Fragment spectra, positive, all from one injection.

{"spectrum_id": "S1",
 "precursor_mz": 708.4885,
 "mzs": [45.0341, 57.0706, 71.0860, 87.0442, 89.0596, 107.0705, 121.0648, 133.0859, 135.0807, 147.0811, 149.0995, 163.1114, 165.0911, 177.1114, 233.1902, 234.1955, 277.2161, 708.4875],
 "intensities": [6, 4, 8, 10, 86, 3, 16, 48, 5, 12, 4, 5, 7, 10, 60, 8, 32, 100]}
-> Likely Octoxynol-11, CC(C)(C)CC(C)(C)c1ccc(OCCOCCOCCOCCOCCOCCOCCOCCOCCOCCOCCO)cc1 (C36H66O12, [M+NH4]+). Likely class: Benzene and substituted derivatives. Estimated probability 0.74. Eluted at 590 s.
Structure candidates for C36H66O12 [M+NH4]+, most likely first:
  Octoxynol-11, CC(C)(C)CC(C)(C)c1ccc(OCCOCCOCCOCCOCCOCCOCCOCCOCCOCCOCCO)cc1, p=74%
  CCCCCCCCc1ccc(OCCOCCOCCOCCOCCOCCOCCOCCOCCOCCOCCO)cc1, p=3%
  something else, p=23%
Peak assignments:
  708.4875 C36H70NO12+ precursor
  277.2161 C18H29O2+ (piece *CCOCCOc1ccc(C(C)(C)CC(C)(C)C)cc1)
  233.1902 C16H25O+ (piece *CCOc1ccc(C(C)(C)CC(C)(C)C)cc1)
  177.1114 C8H17O4+ (piece *CCOCCOCCOCCO)
  165.0911 C10H13O2+
  163.1114 C11H15O+
  147.0811 C10H11O+
  135.0807 C9H11O+
  133.0859 C6H13O3+ (piece *CCOCCOCCO)
  121.0648 C8H9O+
  107.0705 C4H11O3+ (piece *OCCOCCO)
  89.0596 C4H9O2+ (piece *CCOCCO)
  87.0442 C4H7O2+
  71.0860 C5H11+ (piece *CC(C)(C)C)
  57.0706 C4H9+ (piece *C(C)(C)C)
  45.0341 C2H5O+

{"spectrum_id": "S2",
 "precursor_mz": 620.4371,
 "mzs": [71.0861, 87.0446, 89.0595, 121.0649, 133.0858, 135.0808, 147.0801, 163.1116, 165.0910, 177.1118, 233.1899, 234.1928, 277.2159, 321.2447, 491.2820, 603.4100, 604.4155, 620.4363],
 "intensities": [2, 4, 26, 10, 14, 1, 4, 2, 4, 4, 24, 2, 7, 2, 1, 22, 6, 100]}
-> Tentatively Igepal CA, CC(C)(C)CC(C)(C)c1ccc(OCCOCCOCCOCCOCCOCCOCCOCCOCCO)cc1 (C32H58O10, [M+NH4]+). Estimated probability 0.58. Eluted at 592 s.
Structure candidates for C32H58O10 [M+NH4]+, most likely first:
  Igepal CA, CC(C)(C)CC(C)(C)c1ccc(OCCOCCOCCOCCOCCOCCOCCOCCOCCO)cc1, p=58%
  CCCCCCCCc1ccc(OCCOCCOCCOCCOCCOCCOCCOCCOCCO)cc1, p=13%
  something else, p=29%
Peak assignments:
  620.4363 C32H62NO10+ precursor
  603.4100 C32H59O10+
  277.2159 C18H29O2+
  233.1899 C16H25O+
  177.1118 C8H17O4+
  165.0910 C10H13O2+
  163.1116 C11H15O+
  147.0801 C10H11O+
  135.0808 C9H11O+
  133.0858 C6H13O3+
  121.0649 C8H9O+
  89.0595 C4H9O2+
  87.0446 C4H7O2+
  71.0861 C5H11+

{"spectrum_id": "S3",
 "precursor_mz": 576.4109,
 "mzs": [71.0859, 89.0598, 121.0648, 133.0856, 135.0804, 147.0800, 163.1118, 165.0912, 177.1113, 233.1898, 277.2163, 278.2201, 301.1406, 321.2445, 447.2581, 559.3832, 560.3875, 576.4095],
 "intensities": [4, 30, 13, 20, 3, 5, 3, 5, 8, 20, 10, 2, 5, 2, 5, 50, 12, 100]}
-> Tentatively Anapoe-X-114, CC(C)(C)CC(C)(C)c1ccc(OCCOCCOCCOCCOCCOCCOCCOCCO)cc1 (C30H54O9, [M+NH4]+). Estimated probability 0.51. Eluted at 592 s.
Structure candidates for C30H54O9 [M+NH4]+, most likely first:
  Anapoe-X-114, CC(C)(C)CC(C)(C)c1ccc(OCCOCCOCCOCCOCCOCCOCCOCCO)cc1, p=51%
  CCCCCCCCc1ccc(OCCOCCOCCOCCOCCOCCOCCOCCO)cc1, p=11%
  something else, p=38%
Peak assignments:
  576.4095 C30H58NO9+ precursor
  559.3832 C30H55O9+
  447.2581 C22H39O9+
  277.2163 C18H29O2+
  233.1898 C16H25O+
  177.1113 C8H17O4+
  165.0912 C10H13O2+
  163.1118 C11H15O+
  147.0800 C10H11O+
  135.0804 C9H11O+
  133.0856 C6H13O3+
  121.0648 C8H9O+
  89.0598 C4H9O2+
  71.0859 C5H11+

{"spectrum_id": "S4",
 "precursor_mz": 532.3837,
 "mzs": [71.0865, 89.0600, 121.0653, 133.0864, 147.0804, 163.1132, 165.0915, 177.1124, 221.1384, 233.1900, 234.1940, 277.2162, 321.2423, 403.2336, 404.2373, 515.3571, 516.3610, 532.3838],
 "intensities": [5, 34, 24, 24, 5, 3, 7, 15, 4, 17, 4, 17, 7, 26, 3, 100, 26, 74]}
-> Likely CC(C)(C)CC(C)(C)c1ccc(OCCOCCOCCOCCOCCOCCOCCO)cc1 (C28H50O8, [M+NH4]+). Likely class: Benzene and substituted derivatives. Estimated probability 0.76. Eluted at 593 s.
Structure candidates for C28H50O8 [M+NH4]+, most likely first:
  CC(C)(C)CC(C)(C)c1ccc(OCCOCCOCCOCCOCCOCCOCCO)cc1, p=76%
  CCCCCC(C)(C)c1ccc(OCCOCCOCCOCCOCCOCCOCCO)cc1, p=4%
  something else, p=20%
Peak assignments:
  532.3838 C28H54NO8+ precursor
  515.3571 C28H51O8+
  403.2336 C20H35O8+ (piece *c1ccc(OCCOCCOCCOCCOCCOCCOCCO)cc1)
  277.2162 C18H29O2+ (piece *CCOCCOc1ccc(C(C)(C)CC(C)(C)C)cc1)
  233.1900 C16H25O+ (piece *CCOc1ccc(C(C)(C)CC(C)(C)C)cc1)
  165.0915 C10H13O2+
  147.0804 C10H11O+
  121.0653 C8H9O+
  71.0865 C5H11+ (piece *CC(C)(C)C)

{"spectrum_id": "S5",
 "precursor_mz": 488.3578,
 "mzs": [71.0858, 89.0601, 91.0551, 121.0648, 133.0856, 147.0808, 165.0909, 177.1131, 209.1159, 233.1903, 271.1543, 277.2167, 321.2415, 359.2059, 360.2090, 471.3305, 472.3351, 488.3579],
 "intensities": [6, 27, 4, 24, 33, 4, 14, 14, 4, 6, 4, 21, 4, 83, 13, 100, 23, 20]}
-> Likely CC(C)(C)CC(C)(C)c1ccc(OCCOCCOCCOCCOCCOCCO)cc1 (C26H46O7, [M+NH4]+). Likely class: Benzene and substituted derivatives. Estimated probability 0.76. Eluted at 594 s.
Structure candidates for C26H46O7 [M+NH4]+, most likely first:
  CC(C)(C)CC(C)(C)c1ccc(OCCOCCOCCOCCOCCOCCO)cc1, p=76%
  something else, p=24%
Peak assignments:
  488.3579 C26H50NO7+ precursor
  471.3305 C26H47O7+
  359.2059 C18H31O7+ (piece *c1ccc(OCCOCCOCCOCCOCCOCCO)cc1)
  271.1543 C14H23O5+
  233.1903 C16H25O+ (piece *CCOc1ccc(C(C)(C)CC(C)(C)C)cc1)
  165.0909 C10H13O2+
  121.0648 C8H9O+
  91.0551 C7H7+
  71.0858 C5H11+ (piece *CC(C)(C)C)

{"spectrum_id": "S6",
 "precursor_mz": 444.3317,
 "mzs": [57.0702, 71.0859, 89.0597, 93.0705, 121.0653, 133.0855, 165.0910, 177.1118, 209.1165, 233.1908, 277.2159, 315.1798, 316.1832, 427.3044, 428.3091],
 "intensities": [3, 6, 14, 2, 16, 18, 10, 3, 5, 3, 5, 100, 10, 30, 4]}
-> Likely CC(C)(C)CC(C)(C)c1ccc(OCCOCCOCCOCCOCCO)cc1 (C24H42O6, [M+NH4]+). Likely class: Benzene and substituted derivatives. Estimated probability 0.75. Eluted at 594 s.
Structure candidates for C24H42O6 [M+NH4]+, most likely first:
  CC(C)(C)CC(C)(C)c1ccc(OCCOCCOCCOCCOCCO)cc1, p=75%
  something else, p=25%
Peak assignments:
  427.3044 C24H43O6+
  315.1798 C16H27O6+ (piece *c1ccc(OCCOCCOCCOCCOCCO)cc1)
  209.1165 C12H17O3+
  165.0910 C10H13O2+
  121.0653 C8H9O+
  71.0859 C5H11+ (piece *CC(C)(C)C)

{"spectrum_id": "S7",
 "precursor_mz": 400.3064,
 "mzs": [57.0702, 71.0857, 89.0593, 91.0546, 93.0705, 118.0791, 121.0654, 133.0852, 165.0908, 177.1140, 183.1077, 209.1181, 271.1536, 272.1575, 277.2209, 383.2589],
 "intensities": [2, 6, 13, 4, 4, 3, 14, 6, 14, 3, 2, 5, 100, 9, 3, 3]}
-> Likely Triton X-45(n=4), CC(C)(C)CC(C)(C)c1ccc(OCCOCCOCCOCCO)cc1 (C22H38O5, [M+NH4]+). Estimated probability 0.77. Eluted at 594 s.
Structure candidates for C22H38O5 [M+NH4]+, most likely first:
  Triton X-45(n=4), CC(C)(C)CC(C)(C)c1ccc(OCCOCCOCCOCCO)cc1, p=77%
  something else, p=23%
Peak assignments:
  271.1536 C14H23O5+ (piece *c1ccc(OCCOCCOCCOCCO)cc1)
  209.1181 C12H17O3+
  165.0908 C10H13O2+
  121.0654 C8H9O+
  71.0857 C5H11+ (piece *CC(C)(C)C)

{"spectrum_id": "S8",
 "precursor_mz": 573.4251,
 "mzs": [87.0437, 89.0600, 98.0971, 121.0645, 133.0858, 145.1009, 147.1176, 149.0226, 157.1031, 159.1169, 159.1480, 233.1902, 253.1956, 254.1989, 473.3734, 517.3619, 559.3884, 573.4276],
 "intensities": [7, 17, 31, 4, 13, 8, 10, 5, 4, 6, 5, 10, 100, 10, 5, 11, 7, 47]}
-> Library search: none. No formula scored well. Losses from the precursor: C4H8 to 517.3619. Small ions: 159.1169 C12H15+, 147.1176 C11H15+, 145.1009 C11H13+, 98.0971 C6H12N+, 89.0600 C4H9O2+, 87.0437 C4H7O2+. Commonly read as 89.0600 (polyethylene glycol unit), though other structures fit. Eluted at 595 s.

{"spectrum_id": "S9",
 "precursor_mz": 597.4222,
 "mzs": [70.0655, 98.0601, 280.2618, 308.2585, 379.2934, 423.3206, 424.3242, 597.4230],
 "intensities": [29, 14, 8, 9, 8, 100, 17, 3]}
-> Ion C31H57N4O7+, likely [M+H]+ of C31H56N4O7; structure open. Estimated probability 0.73. Eluted at 595 s.
Peak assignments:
  597.4230 C31H57N4O7+ precursor
  423.3206 C24H43N2O4+
  308.2585 C19H34NO2+
  98.0601 C5H8NO+
  70.0655 C4H8N+

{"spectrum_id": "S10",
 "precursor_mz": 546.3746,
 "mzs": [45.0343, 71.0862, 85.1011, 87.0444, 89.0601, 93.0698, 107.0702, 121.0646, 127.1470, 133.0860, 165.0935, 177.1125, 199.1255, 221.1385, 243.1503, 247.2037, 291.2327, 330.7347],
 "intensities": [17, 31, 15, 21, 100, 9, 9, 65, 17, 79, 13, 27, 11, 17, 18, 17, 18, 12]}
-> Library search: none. Candidate ion formulas, none certain: C27H52N3O8+ (score 0.21, explains 78%). Small ions: 133.0860 C6H13O3+, 107.0702 C4H11O3+, 93.0698 C7H9+, 89.0601 C4H9O2+, 87.0444 C4H7O2+, 85.1011 C6H13+, 71.0862 C5H11+, 45.0343 C2H5O+. Commonly read as 133.0860 (polyethylene glycol unit), 89.0601 (polyethylene glycol unit), though other structures fit. Eluted at 602 s.

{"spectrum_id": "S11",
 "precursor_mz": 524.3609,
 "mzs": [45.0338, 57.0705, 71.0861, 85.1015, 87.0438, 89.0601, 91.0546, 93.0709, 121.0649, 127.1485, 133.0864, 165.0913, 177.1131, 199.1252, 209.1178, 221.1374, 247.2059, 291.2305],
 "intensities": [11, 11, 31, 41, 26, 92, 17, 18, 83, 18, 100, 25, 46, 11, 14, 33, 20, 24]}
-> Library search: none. No formula scored well. Small ions: 133.0864 C6H13O3+, 127.1485 C9H19+, 121.0649 C8H9O+, 91.0546 C7H7+, 89.0601 C4H9O2+, 87.0438 C4H7O2+, 85.1015 C6H13+, 71.0861 C5H11+, 57.0705 C4H9+, 45.0338 C2H5O+. Commonly read as 133.0864 (polyethylene glycol unit), 91.0546 (benzyl or tropylium), 89.0601 (polyethylene glycol unit), though other structures fit. Eluted at 603 s.

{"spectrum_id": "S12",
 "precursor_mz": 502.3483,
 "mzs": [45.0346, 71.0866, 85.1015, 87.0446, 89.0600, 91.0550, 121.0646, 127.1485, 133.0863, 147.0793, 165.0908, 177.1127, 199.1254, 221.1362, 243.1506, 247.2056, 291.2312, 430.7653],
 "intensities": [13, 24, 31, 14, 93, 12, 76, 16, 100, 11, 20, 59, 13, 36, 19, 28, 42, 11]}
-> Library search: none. No formula scored well. Small ions: 133.0863 C6H13O3+, 127.1485 C9H19+, 91.0550 C7H7+, 89.0600 C4H9O2+, 87.0446 C4H7O2+, 85.1015 C6H13+. Commonly read as 133.0863 (polyethylene glycol unit), 89.0600 (polyethylene glycol unit), though other structures fit. Eluted at 603 s.

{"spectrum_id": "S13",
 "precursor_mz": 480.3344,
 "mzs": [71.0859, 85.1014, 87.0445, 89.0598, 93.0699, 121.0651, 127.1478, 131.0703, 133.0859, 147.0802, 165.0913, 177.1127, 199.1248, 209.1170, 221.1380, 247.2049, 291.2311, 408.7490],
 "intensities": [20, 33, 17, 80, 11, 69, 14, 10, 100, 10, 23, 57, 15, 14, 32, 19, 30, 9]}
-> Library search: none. No formula scored well. Small ions: 133.0859 C6H13O3+, 131.0703 C6H11O3+, 127.1478 C9H19+, 121.0651 C8H9O+, 93.0699 C7H9+, 89.0598 C4H9O2+, 87.0445 C4H7O2+, 85.1014 C6H13+, 71.0859 C5H11+. Commonly read as 133.0859 (polyethylene glycol unit), 89.0598 (polyethylene glycol unit), though other structures fit. Eluted at 604 s.

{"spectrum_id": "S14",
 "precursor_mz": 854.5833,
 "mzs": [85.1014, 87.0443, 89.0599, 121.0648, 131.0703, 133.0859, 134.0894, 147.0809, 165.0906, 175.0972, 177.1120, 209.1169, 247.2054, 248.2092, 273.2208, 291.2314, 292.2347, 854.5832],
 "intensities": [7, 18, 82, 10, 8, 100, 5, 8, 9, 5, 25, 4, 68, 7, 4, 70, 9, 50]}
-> Tentatively CCCCCCCCCc1ccc(OCCOCCOCCOCCOCCOCCOCCOCCOCCOCCOCCOCCOCCOCCO)cc1 or a related isomer (C43H80O15, [M+NH4]+). Estimated probability 0.51. Eluted at 605 s.
Structure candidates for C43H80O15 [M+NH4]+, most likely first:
  CCCCCCCCCc1ccc(OCCOCCOCCOCCOCCOCCOCCOCCOCCOCCOCCOCCOCCOCCO)cc1, p=41%
  CCCCCCC(C)(C)c1ccc(OCCOCCOCCOCCOCCOCCOCCOCCOCCOCCOCCOCCOCCOCCO)cc1, p=19%
  something else, p=40%
Peak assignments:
  854.5832 C43H84NO15+ precursor
  291.2314 C19H31O2+
  273.2208 C19H29O+
  247.2054 C17H27O+
  209.1169 C12H17O3+
  177.1120 C8H17O4+
  175.0972 C8H15O4+
  165.0906 C10H13O2+
  147.0809 C10H11O+
  133.0859 C6H13O3+
  131.0703 C6H11O3+
  121.0648 C8H9O+
  89.0599 C4H9O2+
  87.0443 C4H7O2+
  85.1014 C6H13+

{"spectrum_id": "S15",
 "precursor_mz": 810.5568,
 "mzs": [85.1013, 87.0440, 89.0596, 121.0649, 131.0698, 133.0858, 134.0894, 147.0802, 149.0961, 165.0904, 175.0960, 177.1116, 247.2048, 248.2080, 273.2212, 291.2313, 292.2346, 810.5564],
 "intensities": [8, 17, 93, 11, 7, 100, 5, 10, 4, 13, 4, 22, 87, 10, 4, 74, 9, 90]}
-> Tentatively CCCCCCCCCc1ccc(OCCOCCOCCOCCOCCOCCOCCOCCOCCOCCOCCOCCOCCO)cc1 or a related isomer (C41H76O14, [M+NH4]+). Estimated probability 0.52. Eluted at 606 s.
Structure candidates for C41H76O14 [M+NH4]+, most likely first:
  CCCCCCCCCc1ccc(OCCOCCOCCOCCOCCOCCOCCOCCOCCOCCOCCOCCOCCO)cc1, p=23%
  CCCCCCC(C)(C)c1ccc(OCCOCCOCCOCCOCCOCCOCCOCCOCCOCCOCCOCCOCCO)cc1, p=5%
  CCC(C)CCC(CC)c1ccc(OCCOCCOCCOCCOCCOCCOCCOCCOCCOCCOCCOCCOCCO)cc1, p=5%
  CCCCCC(C)(CC)c1ccc(OCCOCCOCCOCCOCCOCCOCCOCCOCCOCCOCCOCCOCCO)cc1, p=3%
  something else, p=64%
Peak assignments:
  810.5564 C41H80NO14+ precursor
  291.2313 C19H31O2+
  247.2048 C17H27O+
  177.1116 C8H17O4+
  165.0904 C10H13O2+
  147.0802 C10H11O+
  133.0858 C6H13O3+
  131.0698 C6H11O3+
  121.0649 C8H9O+
  89.0596 C4H9O2+
  87.0440 C4H7O2+
  85.1013 C6H13+

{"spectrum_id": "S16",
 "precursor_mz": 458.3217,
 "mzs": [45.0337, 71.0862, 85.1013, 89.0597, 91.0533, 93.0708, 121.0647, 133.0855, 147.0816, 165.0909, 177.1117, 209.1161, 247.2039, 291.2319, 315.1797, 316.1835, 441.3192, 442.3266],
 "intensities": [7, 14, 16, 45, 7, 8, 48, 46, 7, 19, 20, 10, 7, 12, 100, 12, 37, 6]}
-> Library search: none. Candidate ion formulas, none certain: C23H44N3O6+ (score 0.36, explains 86%). Small ions: 89.0597 C4H9O2+, 85.1013 C6H13+, 71.0862 C5H11+, 45.0337 C2H5O+. Commonly read as 89.0597 (polyethylene glycol unit), though other structures fit. Eluted at 606 s.

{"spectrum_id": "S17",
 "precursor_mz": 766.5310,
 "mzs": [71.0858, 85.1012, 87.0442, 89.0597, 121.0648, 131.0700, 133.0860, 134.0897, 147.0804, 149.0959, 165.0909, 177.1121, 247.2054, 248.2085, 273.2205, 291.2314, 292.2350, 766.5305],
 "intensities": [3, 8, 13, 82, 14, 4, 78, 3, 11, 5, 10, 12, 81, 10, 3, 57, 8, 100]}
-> Tentatively CCCCCCCCCc1ccc(OCCOCCOCCOCCOCCOCCOCCOCCOCCOCCOCCOCCO)cc1 or a related isomer (C39H72O13, [M+NH4]+). Estimated probability 0.52. Eluted at 606 s.
Structure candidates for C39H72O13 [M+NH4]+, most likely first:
  CCCCCCCCCc1ccc(OCCOCCOCCOCCOCCOCCOCCOCCOCCOCCOCCOCCO)cc1, p=33%
  CCCCCCC(C)(C)c1ccc(OCCOCCOCCOCCOCCOCCOCCOCCOCCOCCOCCOCCO)cc1, p=4%
  something else, p=63%
Peak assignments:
  766.5305 C39H76NO13+ precursor
  291.2314 C19H31O2+
  247.2054 C17H27O+
  177.1121 C8H17O4+
  165.0909 C10H13O2+
  149.0959 C10H13O+
  147.0804 C10H11O+
  133.0860 C6H13O3+
  131.0700 C6H11O3+
  121.0648 C8H9O+
  89.0597 C4H9O2+
  87.0442 C4H7O2+
  85.1012 C6H13+

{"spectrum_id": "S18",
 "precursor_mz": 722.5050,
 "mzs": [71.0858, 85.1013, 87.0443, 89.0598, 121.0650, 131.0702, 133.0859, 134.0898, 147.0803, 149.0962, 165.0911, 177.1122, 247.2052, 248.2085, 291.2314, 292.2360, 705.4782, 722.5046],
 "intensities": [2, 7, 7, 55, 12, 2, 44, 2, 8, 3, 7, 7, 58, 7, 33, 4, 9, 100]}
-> Tentatively CCCCCCCCCc1ccc(OCCOCCOCCOCCOCCOCCOCCOCCOCCOCCOCCO)cc1 or a related isomer (C37H68O12, [M+NH4]+). Likely class: Phenol ethers. Estimated probability 0.52. Eluted at 607 s.
Structure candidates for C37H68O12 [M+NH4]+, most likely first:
  CCCCCCCCCc1ccc(OCCOCCOCCOCCOCCOCCOCCOCCOCCOCCOCCO)cc1, p=37%
  CCCCCCC(C)(C)c1ccc(OCCOCCOCCOCCOCCOCCOCCOCCOCCOCCOCCO)cc1, p=11%
  CCC(C)CCC(CC)c1ccc(OCCOCCOCCOCCOCCOCCOCCOCCOCCOCCOCCO)cc1, p=6%
  something else, p=46%
Peak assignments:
  722.5046 C37H72NO12+ precursor
  705.4782 C37H69O12+
  291.2314 C19H31O2+
  247.2052 C17H27O+
  177.1122 C8H17O4+
  165.0911 C10H13O2+
  149.0962 C10H13O+
  147.0803 C10H11O+
  133.0859 C6H13O3+
  131.0702 C6H11O3+
  121.0650 C8H9O+
  89.0598 C4H9O2+
  87.0443 C4H7O2+
  85.1013 C6H13+

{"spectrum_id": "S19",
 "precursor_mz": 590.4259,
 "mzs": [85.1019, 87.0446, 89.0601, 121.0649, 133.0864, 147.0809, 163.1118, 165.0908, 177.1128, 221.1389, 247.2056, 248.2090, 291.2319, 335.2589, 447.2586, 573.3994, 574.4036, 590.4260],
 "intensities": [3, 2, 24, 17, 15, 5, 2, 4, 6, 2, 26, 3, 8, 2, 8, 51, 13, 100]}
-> Tentatively CCCCCCCCCc1ccc(OCCOCCOCCOCCOCCOCCOCCOCCO)cc1 or a related isomer (C31H56O9, [M+NH4]+). Estimated probability 0.51. Eluted at 608 s.
Structure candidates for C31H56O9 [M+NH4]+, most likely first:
  CCCCCCC(C)(C)c1ccc(OCCOCCOCCOCCOCCOCCOCCOCCO)cc1, p=19%
  CCCCCCCCCc1ccc(OCCOCCOCCOCCOCCOCCOCCOCCO)cc1, p=18%
  something else, p=63%
Peak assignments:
  590.4260 C31H60NO9+ precursor
  573.3994 C31H57O9+
  447.2586 C22H39O9+
  291.2319 C19H31O2+
  247.2056 C17H27O+
  165.0908 C10H13O2+
  163.1118 C11H15O+
  147.0809 C10H11O+
  121.0649 C8H9O+
  87.0446 C4H7O2+
  85.1019 C6H13+

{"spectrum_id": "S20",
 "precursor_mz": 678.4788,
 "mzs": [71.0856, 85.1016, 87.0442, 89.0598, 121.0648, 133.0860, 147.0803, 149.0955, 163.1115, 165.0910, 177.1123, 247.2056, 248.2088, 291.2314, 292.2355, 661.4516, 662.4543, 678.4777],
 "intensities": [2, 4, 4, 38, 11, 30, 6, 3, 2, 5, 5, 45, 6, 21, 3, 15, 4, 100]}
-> Tentatively CCCCCCCCCc1ccc(OCCOCCOCCOCCOCCOCCOCCOCCOCCOCCO)cc1 or a related isomer (C35H64O11, [M+NH4]+). Estimated probability 0.50. Eluted at 608 s.
Structure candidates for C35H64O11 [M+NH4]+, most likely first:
  CCCCCCCCCc1ccc(OCCOCCOCCOCCOCCOCCOCCOCCOCCOCCO)cc1, p=27%
  CCCCCCC(C)(C)c1ccc(OCCOCCOCCOCCOCCOCCOCCOCCOCCOCCO)cc1, p=16%
  CC(C)CC(C)CC(C)c1ccc(OCCOCCOCCOCCOCCOCCOCCOCCOCCOCCO)cc1, p=4%
  something else, p=53%
Peak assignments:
  678.4777 C35H68NO11+ precursor
  661.4516 C35H65O11+
  291.2314 C19H31O2+
  247.2056 C17H27O+
  177.1123 C8H17O4+
  165.0910 C10H13O2+
  149.0955 C10H13O+
  147.0803 C10H11O+
  133.0860 C6H13O3+
  121.0648 C8H9O+
  89.0598 C4H9O2+
  87.0442 C4H7O2+
  85.1016 C6H13+

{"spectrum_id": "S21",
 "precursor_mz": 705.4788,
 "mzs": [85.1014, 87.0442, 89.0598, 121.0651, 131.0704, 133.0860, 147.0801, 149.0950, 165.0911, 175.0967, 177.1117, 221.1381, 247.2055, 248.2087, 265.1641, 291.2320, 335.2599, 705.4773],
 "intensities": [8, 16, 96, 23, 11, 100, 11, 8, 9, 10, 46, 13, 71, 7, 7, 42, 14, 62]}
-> Tentative composition C37H69O12+. Estimated probability 0.67. Eluted at 609 s.
Structure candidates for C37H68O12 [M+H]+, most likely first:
  CCCCCCCCCc1ccc(OCCOCCOCCOCCOCCOCCOCCOCCOCCOCCOCCO)cc1, p=34%
  CCCCCCC(C)(C)c1ccc(OCCOCCOCCOCCOCCOCCOCCOCCOCCOCCOCCO)cc1, p=10%
  something else, p=56%
Peak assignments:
  705.4773 C37H69O12+ precursor
  335.2599 C21H35O3+
  291.2320 C19H31O2+
  265.1641 C12H25O6+
  247.2055 C17H27O+
  221.1381 C10H21O5+
  177.1117 C8H17O4+
  175.0967 C8H15O4+
  165.0911 C10H13O2+
  147.0801 C10H11O+
  133.0860 C6H13O3+
  131.0704 C6H11O3+
  121.0651 C8H9O+
  89.0598 C4H9O2+
  87.0442 C4H7O2+
  85.1014 C6H13+

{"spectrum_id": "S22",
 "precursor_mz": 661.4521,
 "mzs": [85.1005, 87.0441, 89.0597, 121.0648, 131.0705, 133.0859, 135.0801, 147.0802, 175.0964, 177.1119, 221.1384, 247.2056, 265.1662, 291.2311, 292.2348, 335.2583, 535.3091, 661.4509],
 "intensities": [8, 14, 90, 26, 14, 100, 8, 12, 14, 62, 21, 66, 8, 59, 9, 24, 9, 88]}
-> Tentatively CCCCCCCCCc1ccc(OCCOCCOCCOCCOCCOCCOCCOCCOCCOCCO)cc1 or a related isomer (C35H64O11, [M+H]+). Estimated probability 0.51. Eluted at 611 s.
Structure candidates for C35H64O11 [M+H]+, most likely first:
  CCCCCCCCCc1ccc(OCCOCCOCCOCCOCCOCCOCCOCCOCCOCCO)cc1, p=24%
  CCCCCCCCCc1ccccc1OCCOCCOCCOCCOCCOCCOCCOCCOCCOCCO, p=6%
  CCCCCCC(C)(C)c1ccc(OCCOCCOCCOCCOCCOCCOCCOCCOCCOCCO)cc1, p=4%
  something else, p=66%
Peak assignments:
  661.4509 C35H65O11+ precursor
  535.3091 C26H47O11+
  335.2583 C21H35O3+
  291.2311 C19H31O2+
  247.2056 C17H27O+
  221.1384 C10H21O5+
  177.1119 C8H17O4+
  175.0964 C8H15O4+
  147.0802 C10H11O+
  135.0801 C9H11O+
  133.0859 C6H13O3+
  131.0705 C6H11O3+
  121.0648 C8H9O+
  89.0597 C4H9O2+
  87.0441 C4H7O2+
  85.1005 C6H13+

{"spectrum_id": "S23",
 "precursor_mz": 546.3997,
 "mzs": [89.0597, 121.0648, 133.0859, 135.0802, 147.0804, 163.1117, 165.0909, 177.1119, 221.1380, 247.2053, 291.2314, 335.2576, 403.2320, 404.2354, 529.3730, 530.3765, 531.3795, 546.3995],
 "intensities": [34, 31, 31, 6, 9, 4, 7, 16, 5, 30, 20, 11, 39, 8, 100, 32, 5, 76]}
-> Tentatively CCCCCCCCCc1ccc(OCCOCCOCCOCCOCCOCCOCCO)cc1 or a related isomer (C29H52O8, [M+NH4]+). Estimated probability 0.52. Eluted at 612 s.
Structure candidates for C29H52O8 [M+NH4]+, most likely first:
  CCCCCCC(C)(C)c1ccc(OCCOCCOCCOCCOCCOCCOCCO)cc1, p=21%
  CCCCCCCCCc1ccc(OCCOCCOCCOCCOCCOCCOCCO)cc1, p=12%
  something else, p=67%
Peak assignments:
  546.3995 C29H56NO8+ precursor
  529.3730 C29H53O8+
  403.2320 C20H35O8+
  291.2314 C19H31O2+
  247.2053 C17H27O+
  165.0909 C10H13O2+
  163.1117 C11H15O+
  147.0804 C10H11O+
  135.0802 C9H11O+
  121.0648 C8H9O+

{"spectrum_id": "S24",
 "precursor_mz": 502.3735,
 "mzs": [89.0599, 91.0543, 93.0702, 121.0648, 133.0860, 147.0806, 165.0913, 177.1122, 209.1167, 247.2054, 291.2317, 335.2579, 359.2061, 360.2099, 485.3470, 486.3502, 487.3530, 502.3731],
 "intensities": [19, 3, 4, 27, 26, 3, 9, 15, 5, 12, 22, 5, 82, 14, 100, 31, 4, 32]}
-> Ion C27H52NO7+, likely [M+NH4]+ of C27H48O7; structure open. Likely class: Benzene and substituted derivatives. Estimated probability 0.85. Eluted at 612 s.
Structure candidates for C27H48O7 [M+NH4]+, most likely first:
  CCCCCCC(C)(C)c1ccc(OCCOCCOCCOCCOCCOCCO)cc1, p=50%
  something else, p=50%
Peak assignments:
  502.3731 C27H52NO7+ precursor
  485.3470 C27H49O7+
  359.2061 C18H31O7+
  247.2054 C17H27O+
  209.1167 C12H17O3+
  165.0913 C10H13O2+
  121.0648 C8H9O+

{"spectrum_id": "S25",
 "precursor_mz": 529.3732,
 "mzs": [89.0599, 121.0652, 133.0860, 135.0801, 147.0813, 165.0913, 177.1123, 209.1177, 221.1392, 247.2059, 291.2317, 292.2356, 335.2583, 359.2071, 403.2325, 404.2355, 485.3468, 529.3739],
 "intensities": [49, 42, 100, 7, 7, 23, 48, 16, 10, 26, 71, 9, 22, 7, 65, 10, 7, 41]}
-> Tentatively CCCCCCC(C)(C)c1ccc(OCCOCCOCCOCCOCCOCCOCCO)cc1 or a related isomer (C29H52O8, [M+H]+). Estimated probability 0.50. Eluted at 612 s.
Structure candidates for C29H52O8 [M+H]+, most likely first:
  CCCCCCC(C)(C)c1ccc(OCCOCCOCCOCCOCCOCCOCCO)cc1, p=9%
  CCCCCCCCCc1ccc(OCCOCCOCCOCCOCCOCCOCCO)cc1, p=8%
  something else, p=83%
Peak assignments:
  529.3739 C29H53O8+ precursor
  485.3468 C27H49O7+
  403.2325 C20H35O8+
  359.2071 C18H31O7+
  335.2583 C21H35O3+
  291.2317 C19H31O2+
  247.2059 C17H27O+
  209.1177 C12H17O3+
  165.0913 C10H13O2+
  147.0813 C10H11O+
  135.0801 C9H11O+
  121.0652 C8H9O+

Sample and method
Organism or sample type: Streptomyces sp. BRA-346
MS platform: ESI-qQTOF Impact II
Preparation in this study: Cultures 7 days at 28 C, ethyl acetate extraction; 2 ul injected on BEH C18 column, water/acetonitrile gradient with formic acid; Bruker Impact II QqTOF, positive mode, data-dependent MS/MS.
This injection: extract: ethyl acetate crude extract; medium: TSBY; method: positive mode UPLC-MS/MS
Project: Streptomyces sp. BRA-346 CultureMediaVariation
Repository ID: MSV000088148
